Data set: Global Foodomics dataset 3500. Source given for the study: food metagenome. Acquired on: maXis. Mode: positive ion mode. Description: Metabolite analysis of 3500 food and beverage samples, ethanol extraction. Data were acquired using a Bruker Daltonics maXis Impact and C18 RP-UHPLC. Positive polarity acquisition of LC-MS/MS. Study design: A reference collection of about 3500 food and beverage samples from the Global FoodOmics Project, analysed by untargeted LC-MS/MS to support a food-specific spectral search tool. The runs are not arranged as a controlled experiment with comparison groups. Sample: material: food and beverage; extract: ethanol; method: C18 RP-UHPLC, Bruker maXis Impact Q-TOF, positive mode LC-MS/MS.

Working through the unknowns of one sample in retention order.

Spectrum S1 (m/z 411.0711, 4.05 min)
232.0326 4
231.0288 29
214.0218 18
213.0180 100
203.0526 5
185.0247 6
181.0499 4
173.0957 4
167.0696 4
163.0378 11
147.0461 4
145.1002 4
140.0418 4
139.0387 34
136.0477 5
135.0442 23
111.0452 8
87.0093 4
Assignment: Best ion formula, uncertain: C21H15O9+. (p = 0.59).
Peak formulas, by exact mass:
  m/z 231.0288 C12H7O5+
  m/z 163.0378 C9H7O3+
  m/z 139.0387 C7H7O3+
  m/z 135.0442 C8H7O2+

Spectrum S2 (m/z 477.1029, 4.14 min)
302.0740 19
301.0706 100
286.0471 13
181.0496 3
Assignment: Tentatively Chrysoeriol glucuronide, COc1cc(-c2cc(=O)c3c(O)cc(OC4OC(C(=O)O)C(O)C(O)C4O)cc3o2)ccc1O or a related isomer (C22H20O12, [M+H]+). (p = 0.52).
Peak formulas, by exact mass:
  m/z 301.0706 C16H13O6+
  m/z 286.0471 C15H10O6+•
Possible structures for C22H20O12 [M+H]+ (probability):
  Chrysoeriol glucuronide, COc1cc(-c2cc(=O)c3c(O)cc(OC4OC(C(=O)O)C(O)C(O)C4O)cc3o2)ccc1O: 26%
  Diosmetin 7-glucuronide, COc1ccc(-c2cc(=O)c3c(O)cc(OC4OC(C(=O)O)C(O)C(O)C4O)cc3o2)cc1O: 17%
  not listed: 57%

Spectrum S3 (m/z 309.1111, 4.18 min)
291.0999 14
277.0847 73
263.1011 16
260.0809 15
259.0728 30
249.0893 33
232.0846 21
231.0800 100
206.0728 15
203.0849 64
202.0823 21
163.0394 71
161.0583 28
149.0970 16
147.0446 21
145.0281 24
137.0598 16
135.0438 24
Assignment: Best ion formula, uncertain: C19H17O4+. (p = 0.85).
Peak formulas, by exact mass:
  m/z 277.0847 C18H13O3+
  m/z 231.0800 C17H11O+
  m/z 206.0728 C15H10O+•
  m/z 203.0849 C16H11+
  m/z 163.0394 C9H7O3+
  m/z 147.0446 C9H7O2+
  m/z 145.0281 C9H5O2+
  m/z 137.0598 C8H9O2+
  m/z 135.0438 C8H7O2+
Possible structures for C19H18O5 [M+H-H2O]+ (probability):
  COc1cc(C2Oc3ccc(C=CC=O)cc3C2CO)ccc1O: 13%
  not listed: 87%

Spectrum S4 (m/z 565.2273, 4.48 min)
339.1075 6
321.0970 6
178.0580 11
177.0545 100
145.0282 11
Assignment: Likely formula C28H36O12 ([M+H]+, ion C28H37O12+). (p = 0.81).
Peak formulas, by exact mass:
  m/z 339.1075 C16H19O8+
  m/z 321.0970 C16H17O7+
  m/z 177.0545 C10H9O3+
  m/z 145.0282 C9H5O2+
Possible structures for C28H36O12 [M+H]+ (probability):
  COc1cc(C=CC(=O)OCC2OC(OCCC=CCC3C(=O)CCC3CC(=O)O)C(O)C(O)C2O)ccc1O: 48%
  not listed: 52%

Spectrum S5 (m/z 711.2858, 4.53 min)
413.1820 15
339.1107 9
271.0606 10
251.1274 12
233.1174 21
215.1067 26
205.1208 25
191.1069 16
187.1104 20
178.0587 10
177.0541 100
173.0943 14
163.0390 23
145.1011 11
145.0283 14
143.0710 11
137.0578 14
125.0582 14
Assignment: Best ion formula, uncertain: C34H47O16+. (p = 0.78).
Peak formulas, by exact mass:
  m/z 271.0606 C15H11O5+
  m/z 251.1274 C14H19O4+
  m/z 233.1174 C14H17O3+
  m/z 215.1067 C14H15O2+
  m/z 191.1069 C12H15O2+
  m/z 177.0541 C10H9O3+
  m/z 163.0390 C9H7O3+
  m/z 145.1011 C11H13+
  m/z 145.0283 C9H5O2+
  m/z 143.0710 C7H11O3+

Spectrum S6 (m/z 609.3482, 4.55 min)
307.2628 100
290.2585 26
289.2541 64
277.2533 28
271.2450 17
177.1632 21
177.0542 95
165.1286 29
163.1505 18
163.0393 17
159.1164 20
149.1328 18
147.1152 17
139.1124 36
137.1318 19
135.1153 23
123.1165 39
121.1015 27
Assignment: Low-mass fragments fit 159.1164 C12H15+, 149.1328 C11H17+, 137.1318 C10H17+, 123.1165 C9H15+, 121.1015 C9H13+. No formula scored well. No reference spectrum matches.

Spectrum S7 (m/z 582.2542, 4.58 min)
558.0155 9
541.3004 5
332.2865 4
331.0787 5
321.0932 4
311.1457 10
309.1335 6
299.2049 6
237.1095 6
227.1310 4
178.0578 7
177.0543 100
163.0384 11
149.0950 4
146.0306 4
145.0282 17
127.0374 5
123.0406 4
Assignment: Likely formula C28H36O12 ([M+NH4]+, ion C28H40NO12+). (p = 0.80).
Peak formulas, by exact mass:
  m/z 309.1335 C16H21O6+
  m/z 177.0543 C10H9O3+
  m/z 163.0384 C9H7O3+
  m/z 145.0282 C9H5O2+
Possible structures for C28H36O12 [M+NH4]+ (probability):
  COc1cc(C=CC(=O)OCC2OC(OCCC=CCC3C(=O)CCC3CC(=O)O)C(O)C(O)C2O)ccc1O: 15%
  not listed: 85%

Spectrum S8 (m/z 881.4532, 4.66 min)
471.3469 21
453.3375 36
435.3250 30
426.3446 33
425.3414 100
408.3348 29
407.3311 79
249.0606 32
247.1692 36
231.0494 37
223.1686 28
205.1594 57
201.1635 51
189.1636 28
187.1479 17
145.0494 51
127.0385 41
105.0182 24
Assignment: Best ion formula, uncertain: C45H69O17+. (p = 0.81).
Peak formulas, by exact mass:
  m/z 471.3469 C30H47O4+
  m/z 453.3375 C30H45O3+
  m/z 435.3250 C30H43O2+
  m/z 425.3414 C29H45O2+
  m/z 407.3311 C29H43O+
  m/z 249.0606 C9H13O8+
  m/z 247.1692 C16H23O2+
  m/z 231.0494 C9H11O7+
  m/z 223.1686 C14H23O2+
  m/z 205.1594 C14H21O+
  m/z 201.1635 C15H21+
  m/z 189.1636 C14H21+
  m/z 187.1479 C14H19+
  m/z 145.0494 C6H9O4+
  m/z 127.0385 C6H7O3+
  m/z 105.0182 C3H5O4+
